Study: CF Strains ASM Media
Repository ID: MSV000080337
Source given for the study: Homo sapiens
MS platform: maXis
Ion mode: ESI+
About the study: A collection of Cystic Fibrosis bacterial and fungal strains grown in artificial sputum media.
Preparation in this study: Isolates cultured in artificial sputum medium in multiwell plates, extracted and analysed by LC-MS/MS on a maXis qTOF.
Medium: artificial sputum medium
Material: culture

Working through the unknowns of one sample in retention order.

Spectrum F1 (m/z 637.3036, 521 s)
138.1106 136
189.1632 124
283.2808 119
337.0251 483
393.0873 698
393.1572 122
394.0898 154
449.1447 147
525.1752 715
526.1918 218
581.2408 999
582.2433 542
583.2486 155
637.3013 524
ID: Precursor loses C4H8 to 581.2408. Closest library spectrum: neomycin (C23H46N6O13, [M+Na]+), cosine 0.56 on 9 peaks; too weak to name it.

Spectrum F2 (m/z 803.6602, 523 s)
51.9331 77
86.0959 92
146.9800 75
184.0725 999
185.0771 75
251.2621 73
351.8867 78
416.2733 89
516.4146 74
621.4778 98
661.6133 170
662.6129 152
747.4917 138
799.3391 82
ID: Tentative composition C45H92N2O7P+. This scan alone may not settle the call.
Annotated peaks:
  516.4146 C29H59NO4P+
  184.0725 C5H15NO4P+
  86.0959 C5H12N+

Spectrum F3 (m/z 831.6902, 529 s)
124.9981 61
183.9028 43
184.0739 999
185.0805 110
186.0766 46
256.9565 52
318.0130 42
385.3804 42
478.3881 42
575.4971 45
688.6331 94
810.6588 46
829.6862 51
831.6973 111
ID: Tentative composition C47H96N2O7P+. This scan alone may not settle the call.
Annotated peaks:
  831.6973 precursor
  185.0805 C9H13O4+
  184.0739 C5H15NO4P+
  124.9981 C4HN2O3+

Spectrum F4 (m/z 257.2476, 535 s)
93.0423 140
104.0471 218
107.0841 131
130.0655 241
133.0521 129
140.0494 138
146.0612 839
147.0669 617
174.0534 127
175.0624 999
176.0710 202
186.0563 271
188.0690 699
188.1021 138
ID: Tentative composition C16H33O2+. Much of the strong signal is not assigned to this ion.

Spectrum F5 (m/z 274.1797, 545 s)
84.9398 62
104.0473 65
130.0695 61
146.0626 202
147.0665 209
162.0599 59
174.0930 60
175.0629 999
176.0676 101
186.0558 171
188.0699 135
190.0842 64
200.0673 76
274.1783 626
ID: Ion C17H24NO2+, likely [M+H]+ of C17H23NO2; structure open. This scan alone may not settle the call.
Annotated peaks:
  274.1783 precursor
  188.0699 C11H10NO2+

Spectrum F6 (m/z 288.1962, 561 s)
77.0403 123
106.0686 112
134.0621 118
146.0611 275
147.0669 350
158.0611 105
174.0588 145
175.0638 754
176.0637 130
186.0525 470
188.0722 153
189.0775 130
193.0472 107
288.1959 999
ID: Composition C18H26NO2+; not identified further.

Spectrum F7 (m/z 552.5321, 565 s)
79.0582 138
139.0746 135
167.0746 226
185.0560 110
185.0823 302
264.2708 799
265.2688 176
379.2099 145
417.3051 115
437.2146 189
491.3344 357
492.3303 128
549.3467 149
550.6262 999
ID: Composition C35H70NO3+; not identified further. This scan alone may not settle the call. Much of the strong signal is not assigned to this ion.

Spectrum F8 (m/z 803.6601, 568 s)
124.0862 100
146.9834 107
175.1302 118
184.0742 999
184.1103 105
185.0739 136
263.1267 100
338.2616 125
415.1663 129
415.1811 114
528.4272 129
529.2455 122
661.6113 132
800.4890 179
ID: Likely the lipid SM 40:1;O3 (C45H91N2O7P, [M+H]+). This scan alone may not settle the call.
Annotated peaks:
  263.1267 C15H19O4+
  184.1103 C6H19NO3P+
  146.9834 C4H4O4P+

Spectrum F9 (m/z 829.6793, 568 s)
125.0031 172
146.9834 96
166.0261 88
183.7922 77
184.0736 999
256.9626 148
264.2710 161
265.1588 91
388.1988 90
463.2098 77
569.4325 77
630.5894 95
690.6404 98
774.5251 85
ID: Ion C47H94N2O7P+, likely [M+H]+ of C47H93N2O7P; structure open.
Annotated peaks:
  690.6404 C44H84NO4+
  265.1588 C19H21O+
  184.0736 C5H15NO4P+
  166.0261 C4H9NO4P+
  146.9834 C4H4O4P+

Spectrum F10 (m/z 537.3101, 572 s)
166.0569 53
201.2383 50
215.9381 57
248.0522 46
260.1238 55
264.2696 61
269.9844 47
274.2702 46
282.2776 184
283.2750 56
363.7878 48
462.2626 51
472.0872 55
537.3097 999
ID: Tentative composition C31H47NaO4P+. Another ion of the same compound would help confirm this.

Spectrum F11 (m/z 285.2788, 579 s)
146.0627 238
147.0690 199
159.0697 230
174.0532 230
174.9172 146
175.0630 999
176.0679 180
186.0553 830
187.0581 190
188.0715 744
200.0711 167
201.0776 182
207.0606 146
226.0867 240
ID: Tentative composition C18H37O2+. Much of the strong signal is not assigned to this ion.

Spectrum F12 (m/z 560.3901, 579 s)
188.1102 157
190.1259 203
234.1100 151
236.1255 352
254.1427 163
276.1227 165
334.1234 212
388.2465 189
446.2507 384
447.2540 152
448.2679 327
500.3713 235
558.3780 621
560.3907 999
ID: Tentative composition C31H55NNaO6+. This scan alone may not settle the call.

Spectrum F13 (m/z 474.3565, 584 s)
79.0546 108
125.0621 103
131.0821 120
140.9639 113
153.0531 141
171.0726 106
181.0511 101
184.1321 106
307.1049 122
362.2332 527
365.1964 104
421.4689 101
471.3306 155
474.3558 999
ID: Tentative composition C29H48NO4+. This scan alone may not settle the call.

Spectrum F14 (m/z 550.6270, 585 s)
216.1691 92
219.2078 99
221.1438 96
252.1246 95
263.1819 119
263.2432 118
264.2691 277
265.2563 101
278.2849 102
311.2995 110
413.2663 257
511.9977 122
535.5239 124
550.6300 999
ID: Tentative composition C38H80N+.

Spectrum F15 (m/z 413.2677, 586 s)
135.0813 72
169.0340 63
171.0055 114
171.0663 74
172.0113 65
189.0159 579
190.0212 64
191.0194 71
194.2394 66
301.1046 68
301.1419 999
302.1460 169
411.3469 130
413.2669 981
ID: Tentatively Dioctyl Phthalate, CCCCCCCCOC(=O)c1ccccc1C(=O)OCCCCCCCC or a related isomer (C24H38O4, [M+Na]+). Likely class: Benzene and substituted derivatives.
Structure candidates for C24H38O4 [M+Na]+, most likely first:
  Dioctyl Phthalate, CCCCCCCCOC(=O)c1ccccc1C(=O)OCCCCCCCC (32%)
  Diisooctyl phthalate, CC(C)CCCCCOC(=O)c1ccccc1C(=O)OCCCCCC(C)C (20%)
  CCCCCCC(C)OC(=O)c1ccccc1C(=O)OC(C)CCCCCC (4%)
  something else (44%)
Annotated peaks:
  413.2669 precursor
  301.1419 C16H22NaO4+
  189.0159 C8H6NaO4+
  171.0663 C8H11O4+
  135.0813 C9H11O+

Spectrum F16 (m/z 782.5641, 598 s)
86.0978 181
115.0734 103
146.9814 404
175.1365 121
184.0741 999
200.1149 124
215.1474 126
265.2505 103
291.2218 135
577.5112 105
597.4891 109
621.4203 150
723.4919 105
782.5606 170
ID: Tentative composition C42H82NNaO8P+. Likely class: Glycerophospholipids.
Annotated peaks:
  782.5606 precursor
  723.4919 C39H73NaO8P+
  146.9814 C2H5NaO4P+
  86.0978 C5H12N+

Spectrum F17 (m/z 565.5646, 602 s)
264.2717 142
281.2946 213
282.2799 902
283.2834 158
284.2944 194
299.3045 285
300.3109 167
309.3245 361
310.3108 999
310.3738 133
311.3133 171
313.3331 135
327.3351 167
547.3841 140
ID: Tentatively N-[2-(hexadecanoylamino)ethyl]octadecanamide, CCCCCCCCCCCCCCCCCC(=O)NCCNC(=O)CCCCCCCCCCCCCCC or a related isomer (C36H72N2O2, [M+H]+). This scan alone may not settle the call.
Structure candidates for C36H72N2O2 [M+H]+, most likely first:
  N-[2-(hexadecanoylamino)ethyl]octadecanamide, CCCCCCCCCCCCCCCCCC(=O)NCCNC(=O)CCCCCCCCCCCCCCC (68%)
  something else (32%)
Annotated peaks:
  327.3351 C20H43N2O+
  310.3108 C20H40NO+
  309.3245 C20H41N2+
  299.3045 C18H39N2O+
  284.2944 C18H38NO+
  282.2799 C18H36NO+
  281.2946 C18H37N2+

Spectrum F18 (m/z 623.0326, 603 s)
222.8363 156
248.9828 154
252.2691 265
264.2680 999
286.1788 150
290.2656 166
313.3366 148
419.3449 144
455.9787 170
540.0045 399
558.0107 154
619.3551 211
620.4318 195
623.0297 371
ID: No annotation.

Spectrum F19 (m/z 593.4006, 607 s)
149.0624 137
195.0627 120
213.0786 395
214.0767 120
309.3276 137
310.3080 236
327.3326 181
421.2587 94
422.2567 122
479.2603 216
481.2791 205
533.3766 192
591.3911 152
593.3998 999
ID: Composition C32H58NaO8+; not identified further. This scan alone may not settle the call.

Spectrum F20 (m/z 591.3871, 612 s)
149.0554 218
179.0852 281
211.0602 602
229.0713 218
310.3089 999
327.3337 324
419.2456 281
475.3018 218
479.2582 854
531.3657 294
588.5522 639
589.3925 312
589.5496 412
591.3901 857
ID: Precursor loses C2H4O2 to 531.3657.

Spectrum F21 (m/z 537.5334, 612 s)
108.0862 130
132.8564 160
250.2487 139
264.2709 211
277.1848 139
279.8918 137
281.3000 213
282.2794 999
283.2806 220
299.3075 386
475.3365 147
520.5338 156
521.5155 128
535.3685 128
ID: Tentative composition C34H69N2O2+.

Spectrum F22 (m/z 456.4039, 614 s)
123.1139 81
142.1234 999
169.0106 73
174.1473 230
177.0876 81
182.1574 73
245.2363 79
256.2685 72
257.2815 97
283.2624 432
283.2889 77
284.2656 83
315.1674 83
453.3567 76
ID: Tentative composition C27H54NO4+.
Annotated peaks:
  283.2624 C18H35O2+
  142.1234 C8H16NO+

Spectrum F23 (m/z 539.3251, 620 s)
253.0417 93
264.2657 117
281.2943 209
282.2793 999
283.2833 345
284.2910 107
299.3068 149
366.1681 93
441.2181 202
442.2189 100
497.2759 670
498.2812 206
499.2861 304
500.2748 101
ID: Tentative composition C31H49NaO4P+. Another ion of the same compound would help confirm this. Much of the strong signal is not assigned to this ion.

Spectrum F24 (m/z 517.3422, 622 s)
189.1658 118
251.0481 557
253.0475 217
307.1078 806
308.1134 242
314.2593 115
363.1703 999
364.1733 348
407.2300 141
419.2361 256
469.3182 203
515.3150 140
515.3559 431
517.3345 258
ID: Composition C31H50O4P+; not identified further. This scan alone may not settle the call.

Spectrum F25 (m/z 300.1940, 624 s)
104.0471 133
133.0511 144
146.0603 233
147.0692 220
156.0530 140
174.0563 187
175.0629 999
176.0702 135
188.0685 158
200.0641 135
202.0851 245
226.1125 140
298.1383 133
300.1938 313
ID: Formula candidates: C19H26NO2+ (score 0.39, explains 56%).

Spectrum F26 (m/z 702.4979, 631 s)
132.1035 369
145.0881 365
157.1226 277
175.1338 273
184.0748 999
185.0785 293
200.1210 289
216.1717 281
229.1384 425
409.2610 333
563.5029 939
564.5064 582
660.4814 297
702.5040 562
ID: No confident match or formula.

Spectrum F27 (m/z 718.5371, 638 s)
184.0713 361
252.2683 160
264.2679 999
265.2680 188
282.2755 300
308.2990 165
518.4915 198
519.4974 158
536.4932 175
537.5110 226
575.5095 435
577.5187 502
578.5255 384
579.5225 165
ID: Tentative composition C39H77NO8P+. Likely class: Glycerophospholipids.
Annotated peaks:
  578.5255 C33H73NO4P+
  577.5187 C37H69O4+
  518.4915 C34H64NO2+
  264.2679 C18H34N+
  252.2683 C17H34N+

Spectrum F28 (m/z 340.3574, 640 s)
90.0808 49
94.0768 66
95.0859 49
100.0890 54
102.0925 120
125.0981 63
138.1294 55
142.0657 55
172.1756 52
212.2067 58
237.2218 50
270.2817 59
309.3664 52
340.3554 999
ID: Tentative composition C22H46NO+.

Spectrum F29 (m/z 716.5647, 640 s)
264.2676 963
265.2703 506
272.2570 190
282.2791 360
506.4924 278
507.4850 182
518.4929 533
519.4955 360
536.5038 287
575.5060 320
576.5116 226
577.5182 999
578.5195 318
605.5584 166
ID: Ion C40H78NO9+, likely [M+H]+ of C40H77NO9; structure open.
Annotated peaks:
  577.5182 C37H69O4+
  575.5060 C37H67O4+
  536.5038 C34H66NO3+
  519.4955 C38H63+
  518.4929 C34H64NO2+
  506.4924 C33H64NO2+
  282.2791 C18H36NO+
  272.2570 C16H34NO2+
  264.2676 C18H34N+
